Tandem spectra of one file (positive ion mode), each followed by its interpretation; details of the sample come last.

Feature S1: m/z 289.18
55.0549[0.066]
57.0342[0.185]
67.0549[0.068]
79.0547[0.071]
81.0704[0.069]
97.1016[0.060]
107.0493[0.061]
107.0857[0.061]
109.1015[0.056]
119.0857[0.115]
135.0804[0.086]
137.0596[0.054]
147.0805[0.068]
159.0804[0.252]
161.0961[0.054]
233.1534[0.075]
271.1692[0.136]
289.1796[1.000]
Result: Small ions: 135.0804 C9H11O+, 119.0857 C9H11+, 109.1015 C8H13+, 107.0857 C8H11+, 107.0493 C7H7O+, 97.1016 C7H13+, 81.0704 C6H9+, 79.0547 C6H7+. tR 258 s.

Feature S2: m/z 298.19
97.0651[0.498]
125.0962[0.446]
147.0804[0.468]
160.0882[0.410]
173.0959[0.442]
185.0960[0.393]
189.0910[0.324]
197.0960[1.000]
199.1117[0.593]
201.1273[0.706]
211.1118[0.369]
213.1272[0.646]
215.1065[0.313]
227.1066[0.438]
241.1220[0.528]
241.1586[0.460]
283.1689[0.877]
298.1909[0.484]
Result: Small ions: 125.0962 C8H13O+, 97.0651 C6H9O+. tR 261 s.

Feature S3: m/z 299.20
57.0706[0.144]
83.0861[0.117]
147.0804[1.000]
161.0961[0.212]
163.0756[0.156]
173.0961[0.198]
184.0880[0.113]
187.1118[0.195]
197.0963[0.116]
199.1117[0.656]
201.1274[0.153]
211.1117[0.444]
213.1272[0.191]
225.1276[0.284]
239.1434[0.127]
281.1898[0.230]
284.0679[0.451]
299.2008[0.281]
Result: Small ions: 83.0861 C6H11+. tR 274 s.

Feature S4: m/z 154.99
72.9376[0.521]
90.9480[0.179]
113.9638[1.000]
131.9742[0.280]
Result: Likely inorganic or metal-containing ion. (p = 0.80). tR 271 s.

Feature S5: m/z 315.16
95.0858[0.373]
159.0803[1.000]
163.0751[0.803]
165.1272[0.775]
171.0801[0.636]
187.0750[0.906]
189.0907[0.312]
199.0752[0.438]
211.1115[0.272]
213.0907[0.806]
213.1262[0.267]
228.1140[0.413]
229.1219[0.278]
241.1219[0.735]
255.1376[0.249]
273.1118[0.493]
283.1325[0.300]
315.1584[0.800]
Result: Probably not a sample metabolite as such: calcium adduct ion, CaC16H28O2Na+. (p = 0.64). tR 264 s.

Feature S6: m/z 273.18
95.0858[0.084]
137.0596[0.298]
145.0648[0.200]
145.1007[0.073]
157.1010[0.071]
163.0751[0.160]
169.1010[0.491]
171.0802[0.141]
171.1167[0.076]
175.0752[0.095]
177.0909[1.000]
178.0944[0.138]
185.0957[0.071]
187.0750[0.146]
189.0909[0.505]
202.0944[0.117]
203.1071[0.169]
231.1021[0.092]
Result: Small ions: 95.0858 C7H11+. tR 266 s.

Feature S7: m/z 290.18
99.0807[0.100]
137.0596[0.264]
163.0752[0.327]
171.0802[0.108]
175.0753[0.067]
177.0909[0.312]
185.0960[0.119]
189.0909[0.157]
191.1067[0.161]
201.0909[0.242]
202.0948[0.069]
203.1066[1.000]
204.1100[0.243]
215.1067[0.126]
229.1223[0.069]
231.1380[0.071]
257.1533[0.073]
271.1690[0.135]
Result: Small ions: 99.0807 C6H11O+. tR 265 s.

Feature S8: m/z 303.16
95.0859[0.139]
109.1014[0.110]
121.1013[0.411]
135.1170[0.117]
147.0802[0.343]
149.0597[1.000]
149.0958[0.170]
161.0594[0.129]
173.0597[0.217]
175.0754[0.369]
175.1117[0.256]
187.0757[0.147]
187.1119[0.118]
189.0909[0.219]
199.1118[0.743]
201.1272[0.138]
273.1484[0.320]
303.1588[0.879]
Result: Small ions: 149.0958 C10H13O+, 135.1170 C10H15+, 121.1013 C9H13+, 109.1014 C8H13+, 95.0859 C7H11+. tR 258 s.

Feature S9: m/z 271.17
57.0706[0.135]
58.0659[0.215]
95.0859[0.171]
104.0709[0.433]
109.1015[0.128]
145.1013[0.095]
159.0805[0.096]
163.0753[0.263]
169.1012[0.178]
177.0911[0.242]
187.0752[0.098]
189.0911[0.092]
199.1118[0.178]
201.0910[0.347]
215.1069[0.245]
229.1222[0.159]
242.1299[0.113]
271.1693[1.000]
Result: Small ions: 169.1012 C13H13+, 145.1013 C11H13+, 109.1015 C8H13+, 95.0859 C7H11+. tR 272 s.

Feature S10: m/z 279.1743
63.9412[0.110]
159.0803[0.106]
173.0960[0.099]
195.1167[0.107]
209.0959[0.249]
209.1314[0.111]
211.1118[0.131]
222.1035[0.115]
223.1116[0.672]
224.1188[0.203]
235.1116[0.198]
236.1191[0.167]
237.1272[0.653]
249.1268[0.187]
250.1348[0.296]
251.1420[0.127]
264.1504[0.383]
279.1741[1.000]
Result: Unassigned. tR 257 s.

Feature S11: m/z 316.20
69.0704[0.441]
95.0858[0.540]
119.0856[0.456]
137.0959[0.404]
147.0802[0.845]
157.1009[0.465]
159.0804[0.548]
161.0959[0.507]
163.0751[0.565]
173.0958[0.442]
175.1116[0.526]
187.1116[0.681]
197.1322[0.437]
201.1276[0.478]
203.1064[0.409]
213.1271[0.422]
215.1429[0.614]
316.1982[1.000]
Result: Small ions: 157.1009 C12H13+, 137.0959 C9H13O+, 119.0856 C9H11+, 95.0858 C7H11+, 69.0704 C5H9+. tR 270 s.

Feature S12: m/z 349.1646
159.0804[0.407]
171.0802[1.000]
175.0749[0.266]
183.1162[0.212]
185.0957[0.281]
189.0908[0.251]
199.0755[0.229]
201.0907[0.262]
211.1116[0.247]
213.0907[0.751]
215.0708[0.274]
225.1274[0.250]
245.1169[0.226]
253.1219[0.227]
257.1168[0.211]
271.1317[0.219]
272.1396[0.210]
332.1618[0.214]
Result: Not annotated. tR 266 s.

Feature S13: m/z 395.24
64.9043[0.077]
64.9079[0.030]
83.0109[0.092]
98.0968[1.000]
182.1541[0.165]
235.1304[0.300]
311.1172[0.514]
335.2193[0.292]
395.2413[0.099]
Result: Small ions: 98.0968 C6H12N+. tR 264 s.

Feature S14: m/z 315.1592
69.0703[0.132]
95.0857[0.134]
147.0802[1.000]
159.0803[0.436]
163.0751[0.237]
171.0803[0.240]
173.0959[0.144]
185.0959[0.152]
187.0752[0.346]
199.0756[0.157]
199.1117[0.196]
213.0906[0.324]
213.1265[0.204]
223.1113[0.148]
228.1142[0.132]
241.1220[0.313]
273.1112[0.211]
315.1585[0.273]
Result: Probably not a sample metabolite as such: calcium adduct ion, CaC16H28O2Na+. (p = 0.64). tR 268 s.

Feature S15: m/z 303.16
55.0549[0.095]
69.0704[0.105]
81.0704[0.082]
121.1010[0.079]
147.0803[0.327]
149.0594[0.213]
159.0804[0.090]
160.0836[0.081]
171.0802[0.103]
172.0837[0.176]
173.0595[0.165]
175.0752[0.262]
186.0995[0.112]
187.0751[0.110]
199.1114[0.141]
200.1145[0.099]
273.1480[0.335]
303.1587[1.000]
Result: Small ions: 121.1010 C9H13+, 81.0704 C6H9+, 69.0704 C5H9+. tR 269 s.

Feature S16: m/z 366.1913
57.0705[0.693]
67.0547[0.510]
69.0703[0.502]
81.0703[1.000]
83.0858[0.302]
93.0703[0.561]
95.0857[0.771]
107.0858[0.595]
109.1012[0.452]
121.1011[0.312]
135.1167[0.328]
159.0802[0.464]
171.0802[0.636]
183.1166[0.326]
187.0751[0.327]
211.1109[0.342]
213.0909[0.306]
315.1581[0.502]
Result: Small ions: 135.1167 C10H15+, 121.1011 C9H13+, 109.1012 C8H13+, 107.0858 C8H11+, 95.0857 C7H11+, 93.0703 C7H9+, 83.0858 C6H11+, 81.0703 C6H9+, 69.0703 C5H9+, 67.0547 C5H7+. tR 268 s.

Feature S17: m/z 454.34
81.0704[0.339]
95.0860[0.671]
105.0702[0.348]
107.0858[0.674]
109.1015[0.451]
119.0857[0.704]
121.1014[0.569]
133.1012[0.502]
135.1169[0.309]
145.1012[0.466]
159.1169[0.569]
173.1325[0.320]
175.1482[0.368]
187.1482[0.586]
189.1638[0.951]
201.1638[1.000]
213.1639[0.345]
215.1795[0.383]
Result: Composition C30H45O3+; not identified further. Class: Prenol lipids. The selected precursor is its M+1 isotope peak. (p = 0.97). tR 271 s.

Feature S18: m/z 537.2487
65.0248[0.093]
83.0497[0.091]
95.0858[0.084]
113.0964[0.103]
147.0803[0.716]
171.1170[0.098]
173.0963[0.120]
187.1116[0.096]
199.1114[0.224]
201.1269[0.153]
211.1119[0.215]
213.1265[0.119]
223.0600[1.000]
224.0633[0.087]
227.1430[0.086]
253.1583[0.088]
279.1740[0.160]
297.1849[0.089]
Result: Small ions: 171.1170 C13H15+, 113.0964 C7H13O+, 95.0858 C7H11+, 83.0497 C5H7O+. tR 266 s.

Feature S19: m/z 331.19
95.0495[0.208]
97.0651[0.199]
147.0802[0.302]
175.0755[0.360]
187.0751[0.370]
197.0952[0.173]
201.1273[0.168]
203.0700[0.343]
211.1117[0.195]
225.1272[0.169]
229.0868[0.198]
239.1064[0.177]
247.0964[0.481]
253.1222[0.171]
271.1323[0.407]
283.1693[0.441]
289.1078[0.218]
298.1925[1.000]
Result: Small ions: 97.0651 C6H9O+, 95.0495 C6H7O+. tR 260 s.

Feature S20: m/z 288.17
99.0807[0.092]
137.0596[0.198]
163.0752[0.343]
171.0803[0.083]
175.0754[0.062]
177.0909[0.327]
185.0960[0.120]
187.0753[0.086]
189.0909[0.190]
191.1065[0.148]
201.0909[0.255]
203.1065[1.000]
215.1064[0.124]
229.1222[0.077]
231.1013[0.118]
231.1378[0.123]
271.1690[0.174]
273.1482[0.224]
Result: Probably not a sample metabolite as such: calcium adduct ion, CaC10H29N2O3Na+. (p = 0.51). tR 261 s.

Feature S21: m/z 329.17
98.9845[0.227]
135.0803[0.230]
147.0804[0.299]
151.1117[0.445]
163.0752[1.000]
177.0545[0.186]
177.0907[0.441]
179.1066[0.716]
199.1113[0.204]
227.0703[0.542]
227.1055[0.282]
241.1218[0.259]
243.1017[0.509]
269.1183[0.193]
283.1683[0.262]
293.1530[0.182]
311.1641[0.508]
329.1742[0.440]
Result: Small ions: 151.1117 C10H15O+, 135.0803 C9H11O+. tR 267 s.

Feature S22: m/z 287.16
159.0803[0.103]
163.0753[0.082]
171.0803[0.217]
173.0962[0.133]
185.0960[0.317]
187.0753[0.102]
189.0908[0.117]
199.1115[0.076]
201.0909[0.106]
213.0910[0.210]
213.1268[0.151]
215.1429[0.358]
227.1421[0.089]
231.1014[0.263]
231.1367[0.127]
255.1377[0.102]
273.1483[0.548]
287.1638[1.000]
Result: No annotation. tR 266 s.

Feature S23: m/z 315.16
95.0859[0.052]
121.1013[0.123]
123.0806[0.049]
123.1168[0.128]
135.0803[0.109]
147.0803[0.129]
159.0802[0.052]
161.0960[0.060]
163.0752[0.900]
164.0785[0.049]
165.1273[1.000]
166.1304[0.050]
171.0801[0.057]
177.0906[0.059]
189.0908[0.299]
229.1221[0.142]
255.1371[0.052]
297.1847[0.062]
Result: Probably not a sample metabolite as such: calcium adduct ion, CaC16H28O2Na+. (p = 0.55). tR 259 s.

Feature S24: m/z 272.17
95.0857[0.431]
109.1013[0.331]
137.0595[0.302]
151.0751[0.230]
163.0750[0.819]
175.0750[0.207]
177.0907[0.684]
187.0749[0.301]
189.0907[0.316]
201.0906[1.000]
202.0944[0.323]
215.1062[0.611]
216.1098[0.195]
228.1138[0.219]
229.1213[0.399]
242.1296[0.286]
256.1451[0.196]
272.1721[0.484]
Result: Small ions: 95.0857 C7H11+. tR 262 s.

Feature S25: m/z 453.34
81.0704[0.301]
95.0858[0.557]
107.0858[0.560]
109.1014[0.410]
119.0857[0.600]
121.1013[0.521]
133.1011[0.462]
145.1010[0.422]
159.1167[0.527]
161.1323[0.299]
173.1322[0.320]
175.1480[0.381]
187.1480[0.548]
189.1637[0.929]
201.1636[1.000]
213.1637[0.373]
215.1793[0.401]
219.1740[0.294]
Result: Small ions: 173.1322 C13H17+, 161.1323 C12H17+, 159.1167 C12H15+, 145.1010 C11H13+, 133.1011 C10H13+, 121.1013 C9H13+, 119.0857 C9H11+, 109.1014 C8H13+, 107.0858 C8H11+, 95.0858 C7H11+, 81.0704 C6H9+. tR 271 s.

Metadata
Species: Euphorbiaceae
Acquired on: Q-Exactive Plus
Preparation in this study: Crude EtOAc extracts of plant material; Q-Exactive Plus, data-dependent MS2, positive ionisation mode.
Extract: ethyl acetate
Setting: New Caledonia
Method: Q-Exactive Plus, ddMS2, positive mode
Material: plant crude extract
Study: New Caledonian Euphorbiaceae part1
